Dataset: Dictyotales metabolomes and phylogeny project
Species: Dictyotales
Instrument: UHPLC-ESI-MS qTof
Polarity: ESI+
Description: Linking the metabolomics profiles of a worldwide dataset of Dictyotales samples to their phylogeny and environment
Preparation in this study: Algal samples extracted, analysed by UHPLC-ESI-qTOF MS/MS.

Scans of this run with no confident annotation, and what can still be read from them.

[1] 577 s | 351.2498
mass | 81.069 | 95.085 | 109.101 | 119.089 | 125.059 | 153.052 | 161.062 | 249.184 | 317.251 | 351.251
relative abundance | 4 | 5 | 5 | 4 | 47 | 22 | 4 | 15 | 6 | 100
label | - | C7H11+ | C8H13+ | - | C7H9O2+ | C6H10NaO3+ | - | - | - | C19H36NaO4+ (precursor)
Annotation: Tentative composition C19H36NaO4+. Estimated probability 0.78.

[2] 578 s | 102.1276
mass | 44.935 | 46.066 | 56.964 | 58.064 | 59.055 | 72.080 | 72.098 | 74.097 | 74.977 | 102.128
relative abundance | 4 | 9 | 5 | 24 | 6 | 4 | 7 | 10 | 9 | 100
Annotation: Ion formula C6H16N+; adduct and structure open. A better scan would help confirm this.

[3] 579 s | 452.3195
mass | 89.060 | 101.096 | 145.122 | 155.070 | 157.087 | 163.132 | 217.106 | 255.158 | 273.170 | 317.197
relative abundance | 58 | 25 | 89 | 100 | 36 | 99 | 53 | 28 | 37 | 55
label | C4H9O2+ | C6H13O+ | C8H17O2+ | C8H11O3+ | - | C8H19O3+ | C10H17O5+ | - | - | -
Annotation: [M+NH4]+ of C22H42O8; best candidate, uncertain: Bis[2-(2-butoxyethoxy)ethyl] hexandioate, CCCCOCCOCCOC(=O)CCCCC(=O)OCCOCCOCCCC. Estimated probability 0.56.
Ranked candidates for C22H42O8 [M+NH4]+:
  Bis[2-(2-butoxyethoxy)ethyl] hexandioate, CCCCOCCOCCOC(=O)CCCCC(=O)OCCOCCOCCCC: 0.56
  bis[2-(2-butoxyethoxy)ethyl] 2-propylpropanedioate, CCCCOCCOCCOC(=O)C(CCC)C(=O)OCCOCCOCCCC: 0.03
  other: 0.41

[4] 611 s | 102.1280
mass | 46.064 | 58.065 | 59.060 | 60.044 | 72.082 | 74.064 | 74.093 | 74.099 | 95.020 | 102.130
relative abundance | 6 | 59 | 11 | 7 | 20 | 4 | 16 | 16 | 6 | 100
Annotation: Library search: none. No confident formula. Small ions: 58.065 C3H8N+, 46.064 C2H8N+.

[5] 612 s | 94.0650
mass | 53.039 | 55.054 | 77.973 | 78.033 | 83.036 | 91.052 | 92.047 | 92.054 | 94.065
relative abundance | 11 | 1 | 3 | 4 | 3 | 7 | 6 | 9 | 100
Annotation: Ion formula C6H8N+; adduct and structure open.

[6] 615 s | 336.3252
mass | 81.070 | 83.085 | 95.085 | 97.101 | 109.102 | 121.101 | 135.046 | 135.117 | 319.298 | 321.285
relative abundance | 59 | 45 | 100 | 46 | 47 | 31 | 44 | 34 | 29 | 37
label | C6H9+ | C6H11+ | C7H11+ | C7H13+ | C8H13+ | C9H13+ | - | C10H15+ | C22H39O+ (NH3 lost) | -
Annotation: Tentatively the lipid FA 22:2 amide (C22H41NO, [M+H]+). Estimated probability 0.57.

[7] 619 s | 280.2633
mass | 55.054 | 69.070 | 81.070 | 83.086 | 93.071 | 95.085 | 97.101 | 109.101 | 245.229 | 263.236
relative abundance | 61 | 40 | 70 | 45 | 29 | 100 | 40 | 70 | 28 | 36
label | C4H7+ | C5H9+ | C6H9+ | C6H11+ | C7H9+ | C7H11+ | C7H13+ | C8H13+ | - | C18H31O+ (NH3 lost)
Annotation: Tentatively the lipid FA 18:2 amide (C18H33NO, [M+H]+). Estimated probability 0.66.

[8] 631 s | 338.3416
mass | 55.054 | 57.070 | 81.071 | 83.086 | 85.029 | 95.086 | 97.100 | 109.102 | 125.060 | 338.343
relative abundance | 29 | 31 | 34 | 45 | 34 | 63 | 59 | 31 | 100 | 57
label | C4H7+ | C4H9+ | - | C6H11+ | - | C7H11+ | C7H13+ | C8H13+ | - | C22H44NO+ (precursor)
Annotation: Ion formula C22H44NO+; adduct and structure open. Estimated probability 1.00.

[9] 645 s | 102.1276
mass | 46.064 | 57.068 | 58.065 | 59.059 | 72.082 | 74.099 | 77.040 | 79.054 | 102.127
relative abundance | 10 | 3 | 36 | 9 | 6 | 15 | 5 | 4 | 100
label | C2H8N+ (C4H8 lost) | - | C3H8N+ (C3H8 lost) | - | - | - | - | - | C6H16N+ (precursor)
Annotation: [M+H]+ of C6H15N; best candidate, uncertain: Triethylamine, CCN(CC)CC. Likely class: Organonitrogen compounds. A better scan would help confirm this. Estimated probability 0.63.
Ranked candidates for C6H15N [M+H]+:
  Triethylamine, CCN(CC)CC: 0.63
  other: 0.37

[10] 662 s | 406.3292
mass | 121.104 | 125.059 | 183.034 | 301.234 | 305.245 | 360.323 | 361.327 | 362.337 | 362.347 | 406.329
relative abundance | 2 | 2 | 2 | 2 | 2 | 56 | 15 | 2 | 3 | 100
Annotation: Ion formula C25H44NO3+; adduct and structure open. A better scan would help confirm this.

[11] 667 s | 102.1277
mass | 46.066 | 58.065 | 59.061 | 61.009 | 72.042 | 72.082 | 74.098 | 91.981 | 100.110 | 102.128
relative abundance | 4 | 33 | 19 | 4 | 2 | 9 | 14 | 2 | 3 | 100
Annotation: Ion formula C6H16N+; adduct and structure open. A better scan would help confirm this.

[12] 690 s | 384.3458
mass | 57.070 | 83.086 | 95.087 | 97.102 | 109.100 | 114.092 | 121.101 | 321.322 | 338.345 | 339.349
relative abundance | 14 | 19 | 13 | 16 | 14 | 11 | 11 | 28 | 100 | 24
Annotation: Ion formula C23H46NO3+; adduct and structure open.

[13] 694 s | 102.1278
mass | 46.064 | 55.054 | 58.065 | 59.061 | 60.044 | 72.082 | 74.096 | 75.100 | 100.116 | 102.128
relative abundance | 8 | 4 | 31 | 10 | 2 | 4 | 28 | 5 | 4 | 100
label | - | C4H7+ (C2H9N lost) | C3H8N+ (C3H8 lost) | - | - | - | C4H12N+ (C2H4 lost) | - | - | C6H16N+ (precursor)
Annotation: Tentative composition C6H16N+. The call may need more than this one scan. Estimated probability 0.70.
Ranked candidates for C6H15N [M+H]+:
  Triethylamine, CCN(CC)CC: 0.52
  other: 0.48

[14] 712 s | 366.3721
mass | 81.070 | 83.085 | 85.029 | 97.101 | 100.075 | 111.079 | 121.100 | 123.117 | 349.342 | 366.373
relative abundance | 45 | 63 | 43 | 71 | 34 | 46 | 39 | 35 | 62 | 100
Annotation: Probably FA 24:1 amide, C24H47NO, as [M+H]+.

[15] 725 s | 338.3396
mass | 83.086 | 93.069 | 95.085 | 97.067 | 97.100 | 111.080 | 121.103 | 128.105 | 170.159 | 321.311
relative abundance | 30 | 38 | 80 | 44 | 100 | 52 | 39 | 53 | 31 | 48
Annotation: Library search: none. No confident formula. Small ions: 97.100 C7H13+, 95.085 C7H11+, 93.069 C7H9+, 83.086 C6H11+.

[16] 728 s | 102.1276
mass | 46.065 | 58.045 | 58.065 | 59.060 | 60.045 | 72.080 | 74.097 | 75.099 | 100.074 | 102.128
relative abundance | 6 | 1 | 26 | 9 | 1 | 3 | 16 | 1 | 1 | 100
label | C2H8N+ (C4H8 lost) | - | C3H8N+ (C3H8 lost) | - | - | - | C4H12N+ (C2H4 lost) | - | - | C6H16N+ (precursor)
Annotation: Likely Triethylamine, CCN(CC)CC (C6H15N, [M+H]+). Likely class: Organonitrogen compounds. Estimated probability 0.82.
Ranked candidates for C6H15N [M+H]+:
  Triethylamine, CCN(CC)CC: 0.82
  other: 0.18

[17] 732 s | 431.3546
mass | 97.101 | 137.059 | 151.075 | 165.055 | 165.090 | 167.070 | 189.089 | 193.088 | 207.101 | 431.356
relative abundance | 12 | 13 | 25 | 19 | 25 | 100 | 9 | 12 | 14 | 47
label | C7H13+ | - | C9H11O2+ | C9H9O3+ | C10H13O2+ | C9H11O3+ | - | - | C12H15O3+ | C28H47O3+ (precursor)
Annotation: Tentative composition C28H47O3+. Estimated probability 0.72.
Ranked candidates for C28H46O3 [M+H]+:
  CC1=C(C)C2=C(CCC(C)(CCCC(C)CCCC(C)CCCC(C)C)O2)C(=O)C1=O: 0.11
  CC(=CCC1=C(O)C(C)=C(C)C(=O)C1=O)CCCC(C)CCCC(C)CCCC(C)C: 0.06
  Cc1c(O)cc2c(c1C)OC(C)(CCCC(C)CCCC(C)CCCC(C)C)CC2=O: 0.05
  Cc1c(O)cc2c(c1C=O)OC(C)(CCCC(C)CCCC(C)CCCC(C)C)CC2: 0.03
  other: 0.75

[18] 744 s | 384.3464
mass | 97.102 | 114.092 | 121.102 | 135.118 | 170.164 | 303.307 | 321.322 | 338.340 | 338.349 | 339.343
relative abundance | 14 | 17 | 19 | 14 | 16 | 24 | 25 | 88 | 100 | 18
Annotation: Ion formula C23H46NO3+; adduct and structure open.

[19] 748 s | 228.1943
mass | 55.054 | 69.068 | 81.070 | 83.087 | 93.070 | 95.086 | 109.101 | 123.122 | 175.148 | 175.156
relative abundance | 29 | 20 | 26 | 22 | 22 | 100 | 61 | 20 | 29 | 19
label | C4H7+ | - | C6H9+ | - | C7H9+ | C7H11+ | C8H13+ | - | C13H19+ (2 H2O + NH3 lost) | -
Annotation: Tentative composition C13H26NO2+. Estimated probability 0.78.

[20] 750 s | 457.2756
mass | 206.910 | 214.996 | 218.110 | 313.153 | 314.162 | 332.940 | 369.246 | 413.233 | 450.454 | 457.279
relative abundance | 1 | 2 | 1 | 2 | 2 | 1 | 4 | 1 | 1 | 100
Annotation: Tentative composition C22H42NaO8+. A better scan would help confirm this.

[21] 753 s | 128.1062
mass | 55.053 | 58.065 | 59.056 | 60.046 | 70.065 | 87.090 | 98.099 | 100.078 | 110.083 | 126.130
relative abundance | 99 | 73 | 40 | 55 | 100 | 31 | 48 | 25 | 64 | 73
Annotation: Ion formula C7H14NO+; adduct and structure open. A better scan would help confirm this.

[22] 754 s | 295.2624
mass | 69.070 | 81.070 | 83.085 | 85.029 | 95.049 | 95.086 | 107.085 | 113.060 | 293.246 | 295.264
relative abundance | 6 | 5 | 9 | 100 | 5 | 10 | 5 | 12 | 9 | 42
label | C5H9+ | C6H9+ | C6H11+ | C4H5O2+ | C6H7O+ | C7H11+ | C8H11+ | C6H9O2+ | - | C19H35O2+ (precursor)
Annotation: Tentatively 6-methyl-2-tridecyl-2,3-dihydropyran-4-one, CCCCCCCCCCCCCC1CC(=O)C=C(C)O1 or a related isomer (C19H34O2, [M+H]+). Estimated probability 0.52.
Ranked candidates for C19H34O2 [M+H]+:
  6-methyl-2-tridecyl-2,3-dihydropyran-4-one, CCCCCCCCCCCCCC1CC(=O)C=C(C)O1: 0.34
  other: 0.66

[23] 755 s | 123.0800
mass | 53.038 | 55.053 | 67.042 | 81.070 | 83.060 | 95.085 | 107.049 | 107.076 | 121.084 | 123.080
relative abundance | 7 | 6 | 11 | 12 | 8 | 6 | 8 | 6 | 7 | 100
label | C4H5+ (C4H6O lost) | C4H7+ (C4H4O lost) | - | C6H9+ (C2H2O lost) | - | C7H11+ (CO lost) | C7H7O+ (CH4 lost) | - | - | C8H11O+ (precursor)
Annotation: Likely formula C8H10O ([M+H]+, ion C8H11O+). Estimated probability 0.80.
Ranked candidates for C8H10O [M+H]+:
  3,4-Xylenol, Cc1ccc(O)cc1C: 0.11
  2,5-dimethylphenol, Cc1ccc(C)c(O)c1: 0.07
  5-methyl-4-methylidenecyclohex-2-en-1-one, C=C1C=CC(=O)CC1C: 0.05
  other: 0.77

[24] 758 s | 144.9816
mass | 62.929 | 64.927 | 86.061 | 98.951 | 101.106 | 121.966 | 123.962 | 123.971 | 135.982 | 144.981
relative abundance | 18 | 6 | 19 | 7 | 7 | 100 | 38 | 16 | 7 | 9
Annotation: Reads as inorganic or metal-containing ion. Estimated probability 0.80.

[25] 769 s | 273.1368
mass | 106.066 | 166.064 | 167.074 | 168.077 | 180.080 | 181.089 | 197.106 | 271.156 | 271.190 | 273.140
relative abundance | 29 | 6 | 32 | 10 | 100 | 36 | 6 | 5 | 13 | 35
label | - | C12H8N+ | - | - | C13H10N+ (C6H7N lost) | C13H11N+• | - | - | - | C19H17N2+ (precursor)
Annotation: Tentative composition C19H17N2+. A better scan would help confirm this. Estimated probability 0.80.

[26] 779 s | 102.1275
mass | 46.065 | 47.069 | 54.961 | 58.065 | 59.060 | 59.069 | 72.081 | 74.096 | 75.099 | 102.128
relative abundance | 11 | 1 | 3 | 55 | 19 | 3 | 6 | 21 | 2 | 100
label | C2H8N+ (C4H8 lost) | - | - | C3H8N+ (C3H8 lost) | - | - | C4H10N+ (C2H6 lost) | C4H12N+ (C2H4 lost) | - | C6H16N+ (precursor)
Annotation: Likely Triethylamine, CCN(CC)CC (C6H15N, [M+H]+). Likely class: Organonitrogen compounds. Estimated probability 0.82.
Ranked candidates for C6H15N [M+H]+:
  Triethylamine, CCN(CC)CC: 0.82
  other: 0.18

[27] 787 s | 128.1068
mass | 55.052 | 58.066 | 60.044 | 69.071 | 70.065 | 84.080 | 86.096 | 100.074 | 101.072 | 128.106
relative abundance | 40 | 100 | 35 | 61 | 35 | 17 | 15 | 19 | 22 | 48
label | - | C3H8N+ (C4H6O lost) | C2H6NO+ (C5H8 lost) | - | C4H8N+ (C3H6O lost) | C5H10N+ (C2H4O lost) | C5H12N+ (C2H2O lost) | - | - | C7H14NO+ (precursor)
Annotation: Ion formula C7H14NO+; adduct and structure open. A better scan would help confirm this. Estimated probability 0.95.
Ranked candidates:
  2-Aminoheptanoic acid, CCCCCC(N)C(=O)O as [M+H-H2O]+: 0.30
  N-Cyclohexylformamide, O=CNC1CCCCC1 as [M+H]+: 0.07
  other: 0.63

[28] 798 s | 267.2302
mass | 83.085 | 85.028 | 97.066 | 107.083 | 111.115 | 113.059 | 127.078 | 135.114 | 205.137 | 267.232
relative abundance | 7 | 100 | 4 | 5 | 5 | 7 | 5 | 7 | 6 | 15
label | C6H11+ | C4H5O2+ | - | - | - | C6H9O2+ | - | - | - | C17H31O2+ (precursor)
Annotation: Likely formula C17H30O2 ([M+H]+, ion C17H31O2+). A better scan would help confirm this. Estimated probability 0.81.
Ranked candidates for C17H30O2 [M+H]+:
  CCCCCCCCCCCC1CC(=O)C=C(C)O1 (in silico): 0.15
  other: 0.85

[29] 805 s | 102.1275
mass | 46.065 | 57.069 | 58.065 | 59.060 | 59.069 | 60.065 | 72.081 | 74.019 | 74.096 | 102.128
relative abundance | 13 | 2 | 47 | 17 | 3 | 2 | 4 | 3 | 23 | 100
label | C2H8N+ (C4H8 lost) | - | C3H8N+ (C3H8 lost) | - | - | - | C4H10N+ (C2H6 lost) | - | C4H12N+ (C2H4 lost) | C6H16N+ (precursor)
Annotation: Likely Triethylamine, CCN(CC)CC (C6H15N, [M+H]+). Likely class: Organonitrogen compounds. Estimated probability 0.82.
Ranked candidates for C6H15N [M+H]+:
  Triethylamine, CCN(CC)CC: 0.82
  other: 0.18

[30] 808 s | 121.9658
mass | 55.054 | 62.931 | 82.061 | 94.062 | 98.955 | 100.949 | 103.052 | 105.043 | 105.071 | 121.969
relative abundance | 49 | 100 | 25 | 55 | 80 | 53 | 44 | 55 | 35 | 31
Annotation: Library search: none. No confident formula.

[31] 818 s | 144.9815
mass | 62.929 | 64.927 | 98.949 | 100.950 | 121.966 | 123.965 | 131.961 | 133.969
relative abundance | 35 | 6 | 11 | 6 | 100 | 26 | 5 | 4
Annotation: Reads as inorganic or metal-containing ion. Estimated probability 0.80.

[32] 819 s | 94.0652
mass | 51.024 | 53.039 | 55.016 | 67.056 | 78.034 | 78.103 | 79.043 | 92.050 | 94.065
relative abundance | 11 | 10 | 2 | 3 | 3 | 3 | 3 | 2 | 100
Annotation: Ion formula C6H8N+; adduct and structure open. A better scan would help confirm this.

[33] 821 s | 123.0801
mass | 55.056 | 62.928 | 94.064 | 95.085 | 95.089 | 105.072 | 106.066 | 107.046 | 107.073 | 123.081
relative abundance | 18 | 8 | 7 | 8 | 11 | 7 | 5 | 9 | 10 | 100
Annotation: Tentative composition C8H11O+.

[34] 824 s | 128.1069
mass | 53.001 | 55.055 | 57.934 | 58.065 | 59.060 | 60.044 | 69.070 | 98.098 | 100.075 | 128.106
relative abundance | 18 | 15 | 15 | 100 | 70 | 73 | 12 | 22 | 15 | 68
label | - | C4H7+ (C3H7NO lost) | - | C3H8N+ (C4H6O lost) | - | C2H6NO+ (C5H8 lost) | C5H9+ (C2H5NO lost) | - | C5H10NO+ (C2H4 lost) | C7H14NO+ (precursor)
Annotation: Likely formula C7H13NO ([M+H]+, ion C7H14NO+). Estimated probability 0.81.
